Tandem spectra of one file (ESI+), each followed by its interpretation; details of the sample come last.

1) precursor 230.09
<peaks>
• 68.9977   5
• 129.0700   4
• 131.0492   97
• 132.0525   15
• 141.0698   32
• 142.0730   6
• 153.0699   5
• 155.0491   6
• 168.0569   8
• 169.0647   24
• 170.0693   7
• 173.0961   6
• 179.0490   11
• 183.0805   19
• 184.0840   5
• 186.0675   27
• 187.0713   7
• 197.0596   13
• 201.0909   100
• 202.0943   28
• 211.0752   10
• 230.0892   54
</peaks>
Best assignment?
Likely Desmethoxyyangonin, COc1cc(C=Cc2ccccc2)oc(=O)c1 (C14H12O3, [M+H]+). Class: Kavalactones. What was isolated is the M+1 isotope of that ion. Confidence 0.78. Observed at 5.0 min.

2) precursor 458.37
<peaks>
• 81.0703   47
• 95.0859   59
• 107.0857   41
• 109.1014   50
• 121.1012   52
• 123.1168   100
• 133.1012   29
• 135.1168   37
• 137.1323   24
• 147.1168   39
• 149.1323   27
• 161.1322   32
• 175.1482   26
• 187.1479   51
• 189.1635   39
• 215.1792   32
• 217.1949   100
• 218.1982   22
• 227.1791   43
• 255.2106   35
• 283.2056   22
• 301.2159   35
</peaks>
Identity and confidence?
C30H49O3+; most likely C30H48O3 as [M+H]+. No structure assigned. What was isolated is the M+1 isotope of that ion. Confidence 0.73. Observed at 5.0 min.

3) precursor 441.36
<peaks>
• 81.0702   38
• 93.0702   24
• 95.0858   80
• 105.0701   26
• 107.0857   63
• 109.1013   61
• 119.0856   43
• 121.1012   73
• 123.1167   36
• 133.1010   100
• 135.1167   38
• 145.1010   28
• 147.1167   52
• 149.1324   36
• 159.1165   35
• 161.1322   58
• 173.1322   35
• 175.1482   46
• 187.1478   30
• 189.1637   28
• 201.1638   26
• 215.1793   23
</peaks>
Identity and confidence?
Low-mass fragments fit 173.1322 C13H17+, 161.1322 C12H17+, 159.1165 C12H15+, 145.1010 C11H13+, 119.0856 C9H11+, 109.1013 C8H13+, 107.0857 C8H11+, 105.0701 C8H9+, 95.0858 C7H11+, 93.0702 C7H9+, 81.0702 C6H9+. No formula scored well. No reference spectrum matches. Observed at 5.0 min.

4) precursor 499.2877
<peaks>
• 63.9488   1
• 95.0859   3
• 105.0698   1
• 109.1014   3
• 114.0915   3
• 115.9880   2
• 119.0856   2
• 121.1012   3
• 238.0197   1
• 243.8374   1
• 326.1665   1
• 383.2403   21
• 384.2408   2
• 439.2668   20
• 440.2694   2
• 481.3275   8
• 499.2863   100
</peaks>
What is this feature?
Low-mass fragments fit 119.0856 C9H11+, 114.0915 C6H12NO+, 109.1014 C8H13+, 105.0698 C8H9+, 95.0859 C7H11+. No formula scored well. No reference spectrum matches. Observed at 5.1 min.

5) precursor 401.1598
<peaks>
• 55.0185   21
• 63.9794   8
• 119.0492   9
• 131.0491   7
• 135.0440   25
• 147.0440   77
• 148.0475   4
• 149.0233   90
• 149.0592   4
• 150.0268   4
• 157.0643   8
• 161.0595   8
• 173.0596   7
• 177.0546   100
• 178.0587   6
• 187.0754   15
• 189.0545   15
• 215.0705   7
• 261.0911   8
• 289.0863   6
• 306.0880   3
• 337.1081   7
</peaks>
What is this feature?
Low-mass fragments fit 55.0185 C3H3O+. No formula scored well. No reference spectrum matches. Observed at 5.2 min.

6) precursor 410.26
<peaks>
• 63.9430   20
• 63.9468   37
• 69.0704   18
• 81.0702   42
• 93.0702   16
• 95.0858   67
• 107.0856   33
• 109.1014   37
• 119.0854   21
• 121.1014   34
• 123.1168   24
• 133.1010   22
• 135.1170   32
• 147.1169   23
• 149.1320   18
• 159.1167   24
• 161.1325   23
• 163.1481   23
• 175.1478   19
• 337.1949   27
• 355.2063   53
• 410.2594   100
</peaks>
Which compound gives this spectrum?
Low-mass fragments fit 163.1481 C12H19+, 161.1325 C12H17+, 159.1167 C12H15+, 119.0854 C9H11+, 109.1014 C8H13+, 107.0856 C8H11+, 95.0858 C7H11+, 93.0702 C7H9+, 81.0702 C6H9+, 69.0704 C5H9+. No formula scored well. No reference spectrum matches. Observed at 5.3 min.

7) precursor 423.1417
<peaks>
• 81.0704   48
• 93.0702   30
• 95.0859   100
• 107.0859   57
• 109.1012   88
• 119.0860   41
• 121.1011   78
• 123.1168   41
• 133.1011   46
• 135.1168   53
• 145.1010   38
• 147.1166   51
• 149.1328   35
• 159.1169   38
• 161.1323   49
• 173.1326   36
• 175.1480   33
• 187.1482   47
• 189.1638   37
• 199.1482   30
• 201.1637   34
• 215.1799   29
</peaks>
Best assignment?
Low-mass fragments fit 173.1326 C13H17+, 161.1323 C12H17+, 159.1169 C12H15+, 145.1010 C11H13+, 119.0860 C9H11+, 109.1012 C8H13+, 107.0859 C8H11+, 95.0859 C7H11+, 93.0702 C7H9+, 81.0704 C6H9+. No formula scored well. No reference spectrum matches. Observed at 5.3 min.

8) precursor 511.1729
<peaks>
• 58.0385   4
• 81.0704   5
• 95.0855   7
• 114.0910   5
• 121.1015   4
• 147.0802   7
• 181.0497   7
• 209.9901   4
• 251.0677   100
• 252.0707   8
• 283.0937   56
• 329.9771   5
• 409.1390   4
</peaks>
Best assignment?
Low-mass fragments fit 95.0855 C7H11+, 81.0704 C6H9+. No formula scored well. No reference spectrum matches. Observed at 5.3 min.

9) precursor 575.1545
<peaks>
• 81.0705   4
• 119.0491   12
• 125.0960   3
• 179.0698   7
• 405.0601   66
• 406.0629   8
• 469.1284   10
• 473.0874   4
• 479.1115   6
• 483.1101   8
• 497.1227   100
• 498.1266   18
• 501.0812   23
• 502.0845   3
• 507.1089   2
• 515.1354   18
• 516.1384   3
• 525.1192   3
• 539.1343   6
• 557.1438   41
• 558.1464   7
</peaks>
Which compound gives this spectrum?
No formula scored well. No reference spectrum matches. Observed at 5.5 min.

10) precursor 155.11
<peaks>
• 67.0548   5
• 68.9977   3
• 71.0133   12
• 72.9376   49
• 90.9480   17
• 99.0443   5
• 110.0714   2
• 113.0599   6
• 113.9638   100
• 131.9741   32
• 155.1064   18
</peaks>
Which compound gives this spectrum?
No formula scored well. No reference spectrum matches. Observed at 5.5 min.

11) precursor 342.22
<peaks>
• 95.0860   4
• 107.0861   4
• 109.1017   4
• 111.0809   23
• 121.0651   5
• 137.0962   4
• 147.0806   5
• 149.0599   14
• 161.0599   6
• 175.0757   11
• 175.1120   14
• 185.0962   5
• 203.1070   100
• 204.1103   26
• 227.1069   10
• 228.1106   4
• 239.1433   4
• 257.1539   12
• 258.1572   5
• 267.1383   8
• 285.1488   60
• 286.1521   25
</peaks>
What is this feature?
Low-mass fragments fit 121.0651 C8H9O+, 111.0809 C7H11O+. No formula scored well. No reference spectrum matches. Observed at 5.6 min.

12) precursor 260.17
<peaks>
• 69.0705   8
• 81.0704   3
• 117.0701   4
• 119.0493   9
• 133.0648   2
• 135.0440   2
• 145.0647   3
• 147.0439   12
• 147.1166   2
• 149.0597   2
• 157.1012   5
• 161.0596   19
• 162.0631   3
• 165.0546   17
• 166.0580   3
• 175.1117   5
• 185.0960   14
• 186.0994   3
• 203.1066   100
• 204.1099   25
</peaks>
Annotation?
Low-mass fragments fit 69.0705 C5H9+. No formula scored well. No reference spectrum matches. Observed at 5.7 min.

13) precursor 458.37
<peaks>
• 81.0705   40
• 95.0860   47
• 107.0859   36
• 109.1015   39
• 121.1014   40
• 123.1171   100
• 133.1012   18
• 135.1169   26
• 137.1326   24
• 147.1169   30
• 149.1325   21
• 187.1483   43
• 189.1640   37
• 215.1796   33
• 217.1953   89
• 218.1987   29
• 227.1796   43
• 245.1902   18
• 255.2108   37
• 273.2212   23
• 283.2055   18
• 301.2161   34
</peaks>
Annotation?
C30H49O3+; most likely C30H48O3 as [M+H]+. No structure assigned. What was isolated is the M+1 isotope of that ion. Confidence 0.75. Observed at 5.7 min.

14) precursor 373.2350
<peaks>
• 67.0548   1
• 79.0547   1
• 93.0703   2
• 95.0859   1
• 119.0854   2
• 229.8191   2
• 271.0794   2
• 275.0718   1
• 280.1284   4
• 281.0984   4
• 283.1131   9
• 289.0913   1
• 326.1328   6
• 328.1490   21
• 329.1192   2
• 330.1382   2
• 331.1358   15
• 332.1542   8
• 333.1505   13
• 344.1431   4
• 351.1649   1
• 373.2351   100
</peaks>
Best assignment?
Low-mass fragments fit 119.0854 C9H11+, 95.0859 C7H11+, 93.0703 C7H9+, 79.0547 C6H7+, 67.0548 C5H7+. No formula scored well. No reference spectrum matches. Observed at 5.7 min.

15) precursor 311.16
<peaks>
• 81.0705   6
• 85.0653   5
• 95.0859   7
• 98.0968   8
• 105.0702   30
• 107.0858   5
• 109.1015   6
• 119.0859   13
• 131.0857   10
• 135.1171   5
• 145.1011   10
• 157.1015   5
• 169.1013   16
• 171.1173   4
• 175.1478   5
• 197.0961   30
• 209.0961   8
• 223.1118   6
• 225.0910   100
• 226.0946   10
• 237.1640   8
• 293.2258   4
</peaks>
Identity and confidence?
Low-mass fragments fit 169.1013 C13H13+, 145.1011 C11H13+, 131.0857 C10H11+, 119.0859 C9H11+, 109.1015 C8H13+, 107.0858 C8H11+, 105.0702 C8H9+, 98.0968 C6H12N+, 95.0859 C7H11+, 81.0705 C6H9+. No formula scored well. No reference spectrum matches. Observed at 5.8 min.

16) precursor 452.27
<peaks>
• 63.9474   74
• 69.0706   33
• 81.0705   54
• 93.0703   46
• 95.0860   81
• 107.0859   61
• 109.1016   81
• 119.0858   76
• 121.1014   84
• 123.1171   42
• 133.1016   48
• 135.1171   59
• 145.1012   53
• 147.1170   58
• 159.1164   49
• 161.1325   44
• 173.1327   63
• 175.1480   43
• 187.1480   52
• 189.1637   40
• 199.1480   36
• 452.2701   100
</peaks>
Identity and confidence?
Low-mass fragments fit 173.1327 C13H17+, 161.1325 C12H17+, 159.1164 C12H15+, 145.1012 C11H13+, 119.0858 C9H11+, 109.1016 C8H13+, 107.0859 C8H11+, 95.0860 C7H11+, 93.0703 C7H9+, 81.0705 C6H9+, 69.0706 C5H9+. No formula scored well. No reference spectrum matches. Observed at 5.8 min.

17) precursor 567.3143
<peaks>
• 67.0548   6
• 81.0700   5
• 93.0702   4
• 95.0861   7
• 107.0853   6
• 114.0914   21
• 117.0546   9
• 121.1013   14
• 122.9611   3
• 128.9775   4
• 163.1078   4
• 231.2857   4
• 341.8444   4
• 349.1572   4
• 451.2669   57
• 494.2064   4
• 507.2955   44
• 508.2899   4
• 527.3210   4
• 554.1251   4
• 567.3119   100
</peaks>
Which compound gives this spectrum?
Low-mass fragments fit 163.1078 C6H15N2O3+, 117.0546 C5H9O3+, 114.0914 C6H12NO+, 107.0853 C8H11+, 95.0861 C7H11+, 93.0702 C7H9+, 81.0700 C6H9+, 67.0548 C5H7+. No formula scored well. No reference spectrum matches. Observed at 6.0 min.

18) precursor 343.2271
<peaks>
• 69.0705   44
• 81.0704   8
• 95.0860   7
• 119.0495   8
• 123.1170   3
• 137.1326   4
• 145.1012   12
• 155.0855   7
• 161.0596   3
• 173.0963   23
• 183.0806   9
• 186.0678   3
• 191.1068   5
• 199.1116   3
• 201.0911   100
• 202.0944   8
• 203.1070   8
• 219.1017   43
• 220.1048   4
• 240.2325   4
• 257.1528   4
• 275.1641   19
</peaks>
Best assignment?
Low-mass fragments fit 155.0855 C12H11+, 145.1012 C11H13+, 95.0860 C7H11+, 81.0704 C6H9+, 69.0705 C5H9+. No formula scored well. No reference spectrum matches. Observed at 6.1 min.

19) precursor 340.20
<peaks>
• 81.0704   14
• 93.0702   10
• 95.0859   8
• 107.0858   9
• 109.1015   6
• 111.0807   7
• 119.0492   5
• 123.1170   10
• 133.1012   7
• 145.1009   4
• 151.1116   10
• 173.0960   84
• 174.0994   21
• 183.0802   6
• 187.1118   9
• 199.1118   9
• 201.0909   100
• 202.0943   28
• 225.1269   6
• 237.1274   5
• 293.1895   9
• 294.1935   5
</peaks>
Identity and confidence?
Ion formula probably C22H27O3+. What was isolated is the M+1 isotope of that ion. Confidence 0.71. Observed at 6.1 min.

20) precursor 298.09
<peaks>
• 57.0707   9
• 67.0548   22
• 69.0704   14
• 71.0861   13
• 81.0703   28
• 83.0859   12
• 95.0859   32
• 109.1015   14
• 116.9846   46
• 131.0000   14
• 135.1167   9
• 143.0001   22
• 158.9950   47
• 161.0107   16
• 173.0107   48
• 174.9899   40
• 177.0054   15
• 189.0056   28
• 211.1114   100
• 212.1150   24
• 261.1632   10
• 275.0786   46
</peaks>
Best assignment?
Low-mass fragments fit 95.0859 C7H11+, 83.0859 C6H11+, 81.0703 C6H9+, 71.0861 C5H11+, 69.0704 C5H9+, 67.0548 C5H7+. No formula scored well. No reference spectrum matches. Observed at 6.1 min.

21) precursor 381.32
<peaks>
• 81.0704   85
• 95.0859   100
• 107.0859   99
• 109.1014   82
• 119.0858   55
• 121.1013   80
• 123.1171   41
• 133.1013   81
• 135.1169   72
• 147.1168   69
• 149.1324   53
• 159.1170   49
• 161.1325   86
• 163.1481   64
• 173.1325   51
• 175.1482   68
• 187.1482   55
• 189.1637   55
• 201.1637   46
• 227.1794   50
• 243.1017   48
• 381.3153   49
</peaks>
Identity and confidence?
Low-mass fragments fit 173.1325 C13H17+, 163.1481 C12H19+, 161.1325 C12H17+, 159.1170 C12H15+, 119.0858 C9H11+, 109.1014 C8H13+, 107.0859 C8H11+, 95.0859 C7H11+, 81.0704 C6H9+. No formula scored well. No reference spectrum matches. Observed at 6.2 min.

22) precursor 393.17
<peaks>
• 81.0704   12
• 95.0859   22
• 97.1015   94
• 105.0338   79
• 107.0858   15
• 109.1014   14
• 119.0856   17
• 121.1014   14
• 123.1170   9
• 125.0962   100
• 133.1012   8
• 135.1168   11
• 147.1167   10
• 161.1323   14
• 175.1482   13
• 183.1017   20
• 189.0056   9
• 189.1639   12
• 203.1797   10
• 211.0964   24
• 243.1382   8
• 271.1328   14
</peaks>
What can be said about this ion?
Low-mass fragments fit 161.1323 C12H17+, 125.0962 C8H13O+, 119.0856 C9H11+, 109.1014 C8H13+, 107.0858 C8H11+, 97.1015 C7H13+, 95.0859 C7H11+, 81.0704 C6H9+. No formula scored well. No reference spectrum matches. Observed at 6.3 min.

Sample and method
Source: Euphorbiaceae
Acquired on: Q-Exactive Plus
Preparation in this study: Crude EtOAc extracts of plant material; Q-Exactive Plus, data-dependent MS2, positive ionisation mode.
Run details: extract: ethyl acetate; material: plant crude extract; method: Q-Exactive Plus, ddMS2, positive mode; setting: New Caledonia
Data set: New Caledonian Euphorbiaceae part1
MassIVE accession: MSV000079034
